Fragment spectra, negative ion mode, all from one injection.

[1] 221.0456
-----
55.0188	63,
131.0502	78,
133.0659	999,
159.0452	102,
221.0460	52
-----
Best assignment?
Likely 2-Succinylbenzoate, O=C(O)CCC(=O)c1ccccc1C(=O)O (C11H10O5, [M-H]-). Confidence 0.74. Energy setting: 27.5.
Ranked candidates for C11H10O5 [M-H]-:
2-Succinylbenzoate, O=C(O)CCC(=O)c1ccccc1C(=O)O, p=0.74
none of these, p=0.26
Peak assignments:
55.0188 C3H3O-
131.0502 C9H7O-
133.0659 C9H9O-
159.0452 C10H7O2-
221.0460 C11H9O5- (precursor)

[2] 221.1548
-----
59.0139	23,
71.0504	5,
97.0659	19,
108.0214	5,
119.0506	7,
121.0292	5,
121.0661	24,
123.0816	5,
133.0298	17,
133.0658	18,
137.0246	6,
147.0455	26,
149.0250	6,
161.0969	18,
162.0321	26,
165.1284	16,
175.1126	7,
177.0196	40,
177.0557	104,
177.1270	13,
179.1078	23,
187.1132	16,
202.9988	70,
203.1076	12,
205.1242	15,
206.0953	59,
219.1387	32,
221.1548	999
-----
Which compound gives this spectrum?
Best ion formula, uncertain: C14H21O2-. Energy setting: 27.5.

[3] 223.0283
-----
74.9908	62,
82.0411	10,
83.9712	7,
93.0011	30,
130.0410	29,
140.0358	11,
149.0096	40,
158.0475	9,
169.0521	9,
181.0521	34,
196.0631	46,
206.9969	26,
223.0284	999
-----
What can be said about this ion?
Ion C7H11O6S-, likely [M-H]- of C7H12O6S; structure open. Confidence 0.73. Energy setting: 27.5.
Peak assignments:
74.9908 C2H3OS-
93.0011 C2H5O2S-
149.0096 C4H5O6-
206.9969 C6H7O6S-
223.0284 C7H11O6S- (precursor)

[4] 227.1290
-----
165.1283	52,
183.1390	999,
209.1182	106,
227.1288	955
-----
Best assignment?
A weak lead: FA 12:2;O2, C12H20O4, [M-H]-. Confidence 0.56. Energy setting: 27.5.
Peak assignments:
165.1283 C11H17O-
183.1390 C11H19O2-
209.1182 C12H17O3-
227.1288 C12H19O4- (precursor)

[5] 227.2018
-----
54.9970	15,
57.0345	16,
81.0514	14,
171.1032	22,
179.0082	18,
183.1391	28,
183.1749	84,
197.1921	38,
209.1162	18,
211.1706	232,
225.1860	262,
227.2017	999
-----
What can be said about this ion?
Composition C14H27O2-; not identified further. Confidence 0.99. Energy setting: 27.5.
Peak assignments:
57.0345 C3H5O-
183.1391 C11H19O2-
183.1749 C12H23O-
197.1921 C13H25O-
211.1706 C13H23O2-
227.2017 C14H27O2- (precursor)

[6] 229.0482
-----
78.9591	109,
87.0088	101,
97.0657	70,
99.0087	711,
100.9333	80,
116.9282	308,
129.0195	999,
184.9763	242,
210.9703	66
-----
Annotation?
Low-mass fragments fit 129.0195 C5H5O4-, 99.0087 C4H3O3-, 87.0088 C3H3O3-. Energy setting: 27.5.

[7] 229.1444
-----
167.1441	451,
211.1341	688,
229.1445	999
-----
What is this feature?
Composition C12H21O4-; not identified further. Confidence 1.00. Energy setting: 27.5.
Peak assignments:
167.1441 C11H19O-
211.1341 C12H19O3-
229.1445 C12H21O4- (precursor)

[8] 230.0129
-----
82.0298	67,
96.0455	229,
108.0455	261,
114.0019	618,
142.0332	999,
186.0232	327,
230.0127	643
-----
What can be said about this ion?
Tentatively O=C(O)C1CSC2(C(=O)O)CCC(=O)N12 (C8H9NO5S, [M-H]-). Confidence 0.54. Energy setting: 27.5.
Ranked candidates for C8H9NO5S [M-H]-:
O=C(O)C1CSC2(C(=O)O)CCC(=O)N12, p=0.54
none of these, p=0.46
Peak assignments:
82.0298 C4H4NO-
96.0455 C5H6NO-
108.0455 C6H6NO-
114.0019 C4H4NOS-
142.0332 C6H8NOS-
186.0232 C7H8NO3S-
230.0127 C8H8NO5S- (precursor)

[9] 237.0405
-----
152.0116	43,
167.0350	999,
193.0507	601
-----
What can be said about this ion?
Tentatively COC(=O)c1ccc2c(c1)OCC(C(=O)O)O2 (C11H10O6, [M-H]-). Confidence 0.52. Energy setting: 27.5.
Ranked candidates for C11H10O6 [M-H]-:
COC(=O)c1ccc2c(c1)OCC(C(=O)O)O2, p=0.52
COC(=O)c1ccc2c(c1)OC(C(=O)O)CO2 (in silico), p=0.03
none of these, p=0.45
Peak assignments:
167.0350 C8H7O4-
193.0507 C10H9O4-

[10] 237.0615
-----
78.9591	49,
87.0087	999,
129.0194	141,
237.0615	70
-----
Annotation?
Tentatively O=C(O)C(=O)CC(O)C(O)C(O)C(O)CO (C8H14O8, [M-H]-). Confidence 0.52. Energy setting: 27.5.
Ranked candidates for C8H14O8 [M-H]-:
O=C(O)C(=O)CC(O)C(O)C(O)C(O)CO, p=0.52
3-Deoxy-manno-oct-2-ulosonic acid, O=C(O)C1(O)CC(O)C(O)C(C(O)CO)O1, p=0.26
none of these, p=0.22
Peak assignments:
87.0087 C3H3O3-
129.0194 C5H5O4-
237.0615 C8H13O8- (precursor)

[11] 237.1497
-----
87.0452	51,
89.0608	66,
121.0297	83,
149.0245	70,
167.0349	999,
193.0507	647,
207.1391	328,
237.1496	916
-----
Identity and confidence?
Best ion formula, uncertain: C14H21O3-. Much of the strong signal is not assigned to this ion. Energy setting: 27.5.

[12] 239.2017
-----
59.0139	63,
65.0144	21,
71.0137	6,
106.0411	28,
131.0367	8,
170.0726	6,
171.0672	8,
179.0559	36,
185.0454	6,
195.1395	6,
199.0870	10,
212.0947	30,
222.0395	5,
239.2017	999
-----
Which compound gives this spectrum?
Composition C15H27O2-; not identified further. Energy setting: 27.5.

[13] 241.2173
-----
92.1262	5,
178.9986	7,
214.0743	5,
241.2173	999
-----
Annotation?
Ion C15H29O2-, likely [M-H]- of C15H30O2; structure open. Energy setting: 27.5.

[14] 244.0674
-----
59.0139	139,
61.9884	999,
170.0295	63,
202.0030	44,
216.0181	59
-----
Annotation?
Candidate ion formulas, none certain: C6H14NO9-, score 0.61. Energy setting: 27.5.

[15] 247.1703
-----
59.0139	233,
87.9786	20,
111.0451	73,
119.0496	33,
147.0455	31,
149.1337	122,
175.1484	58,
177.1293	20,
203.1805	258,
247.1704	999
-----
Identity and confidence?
Ion C16H23O2-, likely [M-H]- of C16H24O2; structure open. Confidence 0.96. Energy setting: 27.5.
Peak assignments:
59.0139 C2H3O2-
111.0451 C6H7O2-
119.0496 C8H7O-
147.0455 C9H7O2-
149.1337 C11H17-
175.1484 C13H19-
177.1293 C12H17O-
203.1805 C15H23-
247.1704 C16H23O2- (precursor)

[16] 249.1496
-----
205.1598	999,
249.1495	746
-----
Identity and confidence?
Ion C15H21O3-, likely [M-H]- of C15H22O3; structure open. Confidence 0.86. Energy setting: 27.5.
Peak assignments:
205.1598 C14H21O-
249.1495 C15H21O3- (precursor)

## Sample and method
Species named by the depositors: Taxus wallichiana var. chinensis
Mass spectrometer: Q Exactive
Title: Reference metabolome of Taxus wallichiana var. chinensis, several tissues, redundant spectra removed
